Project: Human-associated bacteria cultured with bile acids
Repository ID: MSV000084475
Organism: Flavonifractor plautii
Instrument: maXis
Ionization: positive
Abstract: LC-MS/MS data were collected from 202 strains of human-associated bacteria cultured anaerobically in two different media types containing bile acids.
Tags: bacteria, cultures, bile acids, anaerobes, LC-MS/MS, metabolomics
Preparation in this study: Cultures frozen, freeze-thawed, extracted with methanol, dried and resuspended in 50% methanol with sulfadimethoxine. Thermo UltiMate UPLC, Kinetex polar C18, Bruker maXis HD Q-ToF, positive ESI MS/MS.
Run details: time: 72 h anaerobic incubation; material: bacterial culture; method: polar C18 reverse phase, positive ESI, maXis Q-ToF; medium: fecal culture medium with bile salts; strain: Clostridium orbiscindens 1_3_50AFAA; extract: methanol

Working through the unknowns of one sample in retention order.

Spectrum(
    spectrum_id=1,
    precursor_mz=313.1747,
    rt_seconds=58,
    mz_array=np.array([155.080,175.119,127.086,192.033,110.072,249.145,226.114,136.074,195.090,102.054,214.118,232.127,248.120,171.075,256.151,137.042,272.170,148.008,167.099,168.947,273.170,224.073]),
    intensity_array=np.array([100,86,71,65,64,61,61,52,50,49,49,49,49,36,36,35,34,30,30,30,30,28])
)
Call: No annotation.

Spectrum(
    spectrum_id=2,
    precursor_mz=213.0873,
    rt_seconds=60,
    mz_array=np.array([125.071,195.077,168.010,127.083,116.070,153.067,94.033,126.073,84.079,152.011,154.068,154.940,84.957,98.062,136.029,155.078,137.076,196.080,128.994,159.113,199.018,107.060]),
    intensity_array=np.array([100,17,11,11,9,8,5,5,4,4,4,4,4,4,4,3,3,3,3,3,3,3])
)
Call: Ion C9H13N2O4+, likely [M+H]+ of C9H12N2O4; structure open.
Annotated peaks: 195.077 C9H11N2O3+; 125.071 C6H9N2O+; 116.070 C5H10NO2+
Chance of each structure for C9H12N2O4 [M+H]+: 0.15 O=C(O)CC1NC(=O)C2CCCN2C1=O; 0.03 CNCC=C1OC2CC(=O)N2C1C(=O)O (in silico); 0.82 other

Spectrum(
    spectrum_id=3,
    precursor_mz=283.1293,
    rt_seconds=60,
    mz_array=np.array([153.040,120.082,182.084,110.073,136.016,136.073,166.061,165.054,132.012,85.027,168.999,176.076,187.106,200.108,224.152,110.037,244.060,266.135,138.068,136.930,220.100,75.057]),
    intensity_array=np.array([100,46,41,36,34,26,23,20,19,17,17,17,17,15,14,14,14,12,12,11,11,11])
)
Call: Best ion formula, uncertain: C13H19N2O5+. A better scan would help confirm this.

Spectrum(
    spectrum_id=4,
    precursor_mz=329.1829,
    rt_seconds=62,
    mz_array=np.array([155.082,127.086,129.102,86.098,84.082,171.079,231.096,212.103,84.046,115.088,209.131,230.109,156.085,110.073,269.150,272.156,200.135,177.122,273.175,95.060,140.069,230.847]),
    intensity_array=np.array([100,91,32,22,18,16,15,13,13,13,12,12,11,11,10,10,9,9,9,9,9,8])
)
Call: Best ion formula, uncertain: C14H25N4O5+. A better scan would help confirm this.
Annotated peaks: 269.150 C13H21N2O4+; 231.096 C9H15N2O5+; 212.103 C9H14N3O3+; 177.122 C7H17N2O3+; 171.079 C10H9N3+•; 155.082 C7H11N2O2+; 129.102 C6H13N2O+; 127.086 C6H11N2O+; 95.060 C5H7N2+

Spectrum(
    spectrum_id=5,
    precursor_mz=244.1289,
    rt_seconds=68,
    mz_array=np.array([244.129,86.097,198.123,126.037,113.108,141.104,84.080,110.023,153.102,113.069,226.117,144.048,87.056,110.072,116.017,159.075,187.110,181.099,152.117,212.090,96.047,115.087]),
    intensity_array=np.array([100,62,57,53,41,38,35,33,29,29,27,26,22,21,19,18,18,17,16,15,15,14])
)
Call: Best ion formula, uncertain: C10H18N3O4+.

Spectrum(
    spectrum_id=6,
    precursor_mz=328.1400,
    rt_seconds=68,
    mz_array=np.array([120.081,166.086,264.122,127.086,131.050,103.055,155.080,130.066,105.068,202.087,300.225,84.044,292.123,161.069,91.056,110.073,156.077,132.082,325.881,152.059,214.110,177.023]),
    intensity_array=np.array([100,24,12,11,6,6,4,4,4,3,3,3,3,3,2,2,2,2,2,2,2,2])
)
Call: Ion C15H22NO7+, likely [M+H]+ of C15H21NO7; structure open. Likely class: Carboxylic acids and derivatives.
Annotated peaks: 264.122 C14H18NO4+; 166.086 C9H12NO2+; 131.050 C9H7O+; 120.081 C8H10N+; 103.055 C8H7+

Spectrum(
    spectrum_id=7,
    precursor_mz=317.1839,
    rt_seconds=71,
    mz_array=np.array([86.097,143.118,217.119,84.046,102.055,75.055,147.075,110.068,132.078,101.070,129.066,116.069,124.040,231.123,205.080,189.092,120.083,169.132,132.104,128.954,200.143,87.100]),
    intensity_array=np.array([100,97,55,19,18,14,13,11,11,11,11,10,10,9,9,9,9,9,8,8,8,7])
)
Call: Best ion formula, uncertain: C18H25N2O3+. The call may need more than this one scan.
Annotated peaks: 200.143 C14H18N+; 147.075 C5H11N2O3+; 143.118 C7H15N2O+; 129.066 C5H9N2O2+; 124.040 C6H6NO2+; 102.055 C4H8NO2+; 101.070 C4H9N2O+; 86.097 C5H12N+; 75.055 C2H7N2O+

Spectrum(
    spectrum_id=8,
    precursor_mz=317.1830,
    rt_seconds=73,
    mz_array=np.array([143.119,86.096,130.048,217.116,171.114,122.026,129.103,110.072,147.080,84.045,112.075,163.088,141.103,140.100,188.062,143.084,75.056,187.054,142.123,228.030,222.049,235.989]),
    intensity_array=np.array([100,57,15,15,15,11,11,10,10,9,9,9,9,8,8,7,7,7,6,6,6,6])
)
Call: Best ion formula, uncertain: C13H25N4O5+. A better scan would help confirm this.
Annotated peaks: 147.080 C10H11O+; 143.119 C7H15N2O+; 142.123 C8H16NO+; 129.103 C6H13N2O+; 112.075 C6H10NO+; 110.072 C5H8N3+; 86.096 C5H12N+; 84.045 C4H6NO+; 75.056 C2H7N2O+
Chance of each structure for C13H24N4O5 [M+H]+: 0.11 Gly-Leu-Gln, CC(C)CC(NC(=O)CN)C(=O)NC(CCC(N)=O)C(=O)O; 0.08 Gly-Ile-Gln, CCC(C)C(NC(=O)CN)C(=O)NC(CCC(N)=O)C(=O)O; 0.81 other
